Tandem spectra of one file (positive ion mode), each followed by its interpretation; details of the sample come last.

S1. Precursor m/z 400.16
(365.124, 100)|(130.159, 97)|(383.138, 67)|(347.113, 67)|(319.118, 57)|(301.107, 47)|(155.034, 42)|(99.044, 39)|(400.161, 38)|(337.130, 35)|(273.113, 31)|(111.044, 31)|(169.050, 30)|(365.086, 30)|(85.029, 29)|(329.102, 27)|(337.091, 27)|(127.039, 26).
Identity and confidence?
Low-mass fragments fit 130.159 C8H20N+, 127.039 C6H7O3+, 111.044 C6H7O2+, 99.044 C5H7O2+, 85.029 C4H5O2+. Formula: undetermined. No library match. Retention time: 3.0 min.

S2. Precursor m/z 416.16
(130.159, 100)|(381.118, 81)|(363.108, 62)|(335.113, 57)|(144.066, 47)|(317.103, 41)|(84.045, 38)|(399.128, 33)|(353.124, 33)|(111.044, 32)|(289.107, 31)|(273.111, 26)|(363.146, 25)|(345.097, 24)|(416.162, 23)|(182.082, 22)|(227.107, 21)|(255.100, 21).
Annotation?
Low-mass fragments fit 144.066 C6H10NO3+, 130.159 C8H20N+, 111.044 C6H7O2+, 84.045 C4H6NO+. Formula: undetermined. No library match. Retention time: 3.0 min.

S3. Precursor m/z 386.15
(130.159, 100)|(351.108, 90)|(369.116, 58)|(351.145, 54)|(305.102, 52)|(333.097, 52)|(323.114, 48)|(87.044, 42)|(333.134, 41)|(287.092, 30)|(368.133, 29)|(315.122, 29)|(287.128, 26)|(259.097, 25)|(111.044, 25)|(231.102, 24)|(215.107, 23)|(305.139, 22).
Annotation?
Likely calcium adduct ion: CaC16H28NO7+. Estimated probability 0.64. Retention time: 3.0 min.

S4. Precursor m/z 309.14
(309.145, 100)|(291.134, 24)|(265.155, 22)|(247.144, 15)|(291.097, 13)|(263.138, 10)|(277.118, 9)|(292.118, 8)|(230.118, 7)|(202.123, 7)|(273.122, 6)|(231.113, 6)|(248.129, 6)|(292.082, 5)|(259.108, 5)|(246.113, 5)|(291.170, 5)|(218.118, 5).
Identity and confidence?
Likely metal adduct ion. Estimated probability 0.69. Retention time: 3.1 min.

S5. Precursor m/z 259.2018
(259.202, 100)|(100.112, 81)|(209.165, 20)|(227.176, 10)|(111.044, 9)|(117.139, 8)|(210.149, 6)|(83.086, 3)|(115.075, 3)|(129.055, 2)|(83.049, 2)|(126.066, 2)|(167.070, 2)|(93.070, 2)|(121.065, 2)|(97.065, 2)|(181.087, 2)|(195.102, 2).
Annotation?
Low-mass fragments fit 117.139 C6H17N2+, 100.112 C6H14N+. Formula: undetermined. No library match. Retention time: 3.1 min.

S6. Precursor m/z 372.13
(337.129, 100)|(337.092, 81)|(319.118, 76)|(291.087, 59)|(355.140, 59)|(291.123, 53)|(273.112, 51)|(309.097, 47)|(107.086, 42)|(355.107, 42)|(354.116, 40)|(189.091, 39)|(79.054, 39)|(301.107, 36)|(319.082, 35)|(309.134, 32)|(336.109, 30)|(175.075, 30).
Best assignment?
Low-mass fragments fit 107.086 C8H11+, 79.054 C6H7+. Formula: undetermined. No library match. Retention time: 3.1 min.

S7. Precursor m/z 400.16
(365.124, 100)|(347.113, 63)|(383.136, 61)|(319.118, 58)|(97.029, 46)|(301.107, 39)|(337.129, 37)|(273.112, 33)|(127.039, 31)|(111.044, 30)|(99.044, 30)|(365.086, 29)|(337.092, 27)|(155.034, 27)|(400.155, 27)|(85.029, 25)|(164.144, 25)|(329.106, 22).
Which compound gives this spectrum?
Low-mass fragments fit 164.144 C11H18N+, 155.034 C7H7O4+, 127.039 C6H7O3+, 111.044 C6H7O2+, 99.044 C5H7O2+, 97.029 C5H5O2+, 85.029 C4H5O2+. Formula: undetermined. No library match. Retention time: 3.1 min.

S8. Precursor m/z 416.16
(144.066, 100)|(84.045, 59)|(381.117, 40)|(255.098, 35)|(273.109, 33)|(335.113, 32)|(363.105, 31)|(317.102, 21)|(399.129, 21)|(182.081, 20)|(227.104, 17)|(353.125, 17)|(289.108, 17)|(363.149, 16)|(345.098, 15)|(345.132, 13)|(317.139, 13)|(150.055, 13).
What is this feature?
Low-mass fragments fit 144.066 C6H10NO3+, 84.045 C4H6NO+. Formula: undetermined. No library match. Retention time: 3.1 min.

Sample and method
Source given for the study: environmental samples
Instrument: Q Exactive
Sample: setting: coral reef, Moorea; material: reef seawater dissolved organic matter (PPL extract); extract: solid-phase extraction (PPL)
Title: Environmental Metabolomics from coral reef DOM from Moorea
MassIVE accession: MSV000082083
